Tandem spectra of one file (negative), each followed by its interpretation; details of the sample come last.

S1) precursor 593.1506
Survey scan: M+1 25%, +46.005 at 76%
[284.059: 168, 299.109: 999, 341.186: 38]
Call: Tentative composition C27H29O15-. A better scan would help confirm this. Confidence 0.89. Retention 2811 s. Energy setting: 35.

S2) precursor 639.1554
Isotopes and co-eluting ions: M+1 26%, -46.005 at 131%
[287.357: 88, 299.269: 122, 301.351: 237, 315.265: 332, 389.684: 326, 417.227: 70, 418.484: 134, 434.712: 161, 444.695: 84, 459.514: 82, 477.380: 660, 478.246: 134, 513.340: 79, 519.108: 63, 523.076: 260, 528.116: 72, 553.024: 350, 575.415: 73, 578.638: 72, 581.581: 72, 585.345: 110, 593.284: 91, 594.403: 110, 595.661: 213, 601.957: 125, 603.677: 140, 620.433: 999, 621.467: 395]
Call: Tentative composition C28H31O17-. Much of the strong signal is not assigned to this ion. Retention 2811 s. Energy setting: 35.

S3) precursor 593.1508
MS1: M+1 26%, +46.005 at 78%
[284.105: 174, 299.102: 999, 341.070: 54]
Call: Tentative composition C27H29O15-. A better scan would help confirm this. Much of the strong signal is not assigned to this ion. Retention 2813 s. Energy setting: 35.

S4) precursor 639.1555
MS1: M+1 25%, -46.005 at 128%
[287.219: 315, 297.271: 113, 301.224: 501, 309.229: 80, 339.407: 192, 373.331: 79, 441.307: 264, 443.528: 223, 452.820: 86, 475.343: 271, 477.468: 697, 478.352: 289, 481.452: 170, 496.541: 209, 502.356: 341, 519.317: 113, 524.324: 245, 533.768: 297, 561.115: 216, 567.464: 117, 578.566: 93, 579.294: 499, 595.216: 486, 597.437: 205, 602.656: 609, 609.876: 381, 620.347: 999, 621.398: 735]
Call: Tentative composition C28H31O17-. Much of the strong signal is not assigned to this ion. Retention 2813 s. Energy setting: 35.

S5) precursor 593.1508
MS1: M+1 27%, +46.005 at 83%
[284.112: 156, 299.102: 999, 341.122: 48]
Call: Tentative composition C27H29O15-. A better scan would help confirm this. Much of the strong signal is not assigned to this ion. Retention 2815 s. Energy setting: 35.

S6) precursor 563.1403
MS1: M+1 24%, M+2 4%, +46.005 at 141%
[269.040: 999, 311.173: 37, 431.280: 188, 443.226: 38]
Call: Composition C26H27O14-; not identified further. A better scan would help confirm this. Confidence 0.97. Retention 2820 s. Energy setting: 35.
Structure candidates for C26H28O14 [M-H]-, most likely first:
Apiin, O=c1cc(-c2ccc(O)cc2)oc2cc(OC3OC(CO)C(O)C(O)C3OC3OCC(O)(CO)C3O)cc(O)c12 (0.12)
O=c1cc(-c2ccc(O)cc2)oc2cc(OC3OC(CO)C(OC4OCC(O)(CO)C4O)C(O)C3O)cc(O)c12 (0.03)
something else (0.85)

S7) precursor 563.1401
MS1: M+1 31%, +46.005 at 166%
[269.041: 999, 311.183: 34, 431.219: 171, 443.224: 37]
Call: Composition C26H27O14-; not identified further. A better scan would help confirm this. Retention 2821 s. Energy setting: 35.

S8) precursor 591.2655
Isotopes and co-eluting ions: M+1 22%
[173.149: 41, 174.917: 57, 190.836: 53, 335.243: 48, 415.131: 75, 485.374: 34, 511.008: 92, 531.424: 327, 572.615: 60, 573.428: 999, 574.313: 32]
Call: Tentative composition C27H43O14-. Much of the strong signal is not assigned to this ion. Retention 2822 s. Energy setting: 35.

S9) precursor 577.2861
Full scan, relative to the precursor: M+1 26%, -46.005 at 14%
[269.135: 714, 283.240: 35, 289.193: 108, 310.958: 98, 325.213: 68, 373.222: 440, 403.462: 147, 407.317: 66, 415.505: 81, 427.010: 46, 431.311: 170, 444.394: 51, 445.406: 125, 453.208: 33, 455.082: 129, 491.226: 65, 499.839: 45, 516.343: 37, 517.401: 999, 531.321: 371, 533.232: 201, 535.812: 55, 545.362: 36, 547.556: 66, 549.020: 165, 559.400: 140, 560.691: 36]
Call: Tentative composition C27H45O13-. Much of the strong signal is not assigned to this ion. Retention 2826 s. Energy setting: 35.

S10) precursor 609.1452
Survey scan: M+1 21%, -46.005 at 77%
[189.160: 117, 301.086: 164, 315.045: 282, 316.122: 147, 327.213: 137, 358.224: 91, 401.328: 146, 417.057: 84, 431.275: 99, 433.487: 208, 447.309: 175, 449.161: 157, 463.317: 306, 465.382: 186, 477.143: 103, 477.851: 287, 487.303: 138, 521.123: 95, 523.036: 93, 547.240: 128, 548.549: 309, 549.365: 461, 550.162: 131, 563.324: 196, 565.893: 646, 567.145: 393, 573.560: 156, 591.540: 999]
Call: Tentative composition C27H29O16-. Much of the strong signal is not assigned to this ion. Retention 2827 s. Energy setting: 35.

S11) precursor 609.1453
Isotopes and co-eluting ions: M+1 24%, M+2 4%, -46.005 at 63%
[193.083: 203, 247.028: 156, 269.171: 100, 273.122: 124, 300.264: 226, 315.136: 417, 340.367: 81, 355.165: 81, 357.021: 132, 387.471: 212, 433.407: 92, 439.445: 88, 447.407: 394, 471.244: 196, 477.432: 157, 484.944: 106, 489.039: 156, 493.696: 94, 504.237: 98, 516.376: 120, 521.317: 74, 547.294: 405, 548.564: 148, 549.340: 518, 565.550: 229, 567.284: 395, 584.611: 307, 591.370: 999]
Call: Tentative composition C27H29O16-. A better scan would help confirm this. Much of the strong signal is not assigned to this ion. Retention 2829 s. Energy setting: 35.

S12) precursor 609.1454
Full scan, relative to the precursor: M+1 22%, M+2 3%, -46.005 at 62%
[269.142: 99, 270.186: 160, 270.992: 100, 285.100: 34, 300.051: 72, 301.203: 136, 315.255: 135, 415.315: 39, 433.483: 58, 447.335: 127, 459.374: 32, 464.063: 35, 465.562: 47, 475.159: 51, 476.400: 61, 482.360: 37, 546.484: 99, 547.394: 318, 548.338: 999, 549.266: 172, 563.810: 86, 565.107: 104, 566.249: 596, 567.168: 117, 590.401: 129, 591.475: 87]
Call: Tentative composition C27H29O16-. A better scan would help confirm this. Much of the strong signal is not assigned to this ion. Retention 2831 s. Energy setting: 35.

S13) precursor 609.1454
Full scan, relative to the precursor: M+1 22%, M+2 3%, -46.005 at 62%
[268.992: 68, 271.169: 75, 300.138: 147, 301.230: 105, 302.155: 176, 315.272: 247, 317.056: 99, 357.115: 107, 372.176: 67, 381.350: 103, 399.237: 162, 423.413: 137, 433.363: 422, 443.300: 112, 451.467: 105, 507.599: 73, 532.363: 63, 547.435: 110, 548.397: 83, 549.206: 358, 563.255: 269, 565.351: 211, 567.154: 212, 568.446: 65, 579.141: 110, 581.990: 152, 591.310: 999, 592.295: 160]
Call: Tentative composition C27H29O16-. Much of the strong signal is not assigned to this ion. Retention 2831 s. Energy setting: 35.

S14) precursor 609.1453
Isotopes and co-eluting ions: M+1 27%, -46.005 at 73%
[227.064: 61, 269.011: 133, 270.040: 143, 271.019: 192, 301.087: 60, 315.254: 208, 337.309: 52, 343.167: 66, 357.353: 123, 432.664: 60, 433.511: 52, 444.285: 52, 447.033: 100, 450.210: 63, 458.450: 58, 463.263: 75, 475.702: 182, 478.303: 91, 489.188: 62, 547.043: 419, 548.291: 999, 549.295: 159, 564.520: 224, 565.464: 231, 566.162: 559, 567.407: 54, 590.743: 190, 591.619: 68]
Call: Tentative composition C27H29O16-. Much of the strong signal is not assigned to this ion. Retention 2833 s. Energy setting: 35.

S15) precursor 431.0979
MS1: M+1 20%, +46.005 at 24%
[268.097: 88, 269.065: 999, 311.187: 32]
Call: Tentative composition C21H19O10-. A better scan would help confirm this. Retention 2833 s. Energy setting: 35.

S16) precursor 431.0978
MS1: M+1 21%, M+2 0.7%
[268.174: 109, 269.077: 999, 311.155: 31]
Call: Tentative composition C21H19O10-. A better scan would help confirm this. Much of the strong signal is not assigned to this ion. Retention 2837 s. Energy setting: 35.

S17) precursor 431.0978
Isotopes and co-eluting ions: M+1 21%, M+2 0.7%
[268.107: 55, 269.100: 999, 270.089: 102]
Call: Tentative composition C21H19O10-. A better scan would help confirm this. Retention 2838 s. Energy setting: 35.

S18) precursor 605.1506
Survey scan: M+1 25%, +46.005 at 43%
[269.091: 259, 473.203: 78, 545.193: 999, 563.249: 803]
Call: Tentative composition C28H29O15-. A better scan would help confirm this. Much of the strong signal is not assigned to this ion. Retention 2838 s. Energy setting: 35.

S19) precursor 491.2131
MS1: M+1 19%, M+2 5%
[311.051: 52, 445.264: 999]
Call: Tentative composition C22H35O12-. A better scan would help confirm this. Much of the strong signal is not assigned to this ion. Retention 2840 s. Energy setting: 35.

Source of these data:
Listed for the study as a whole: Petroselinum crispum, blank sample
Mass spectrometer: LTQ-FT (Thermo Fisher Scientific)
This injection: treatment: cultivation shelf grown, 15N labeled; cultivar: Paramount; tissue: shoot; organism: Petroselinum crispum
Data set: LC-MS analysis of parsley
Accession: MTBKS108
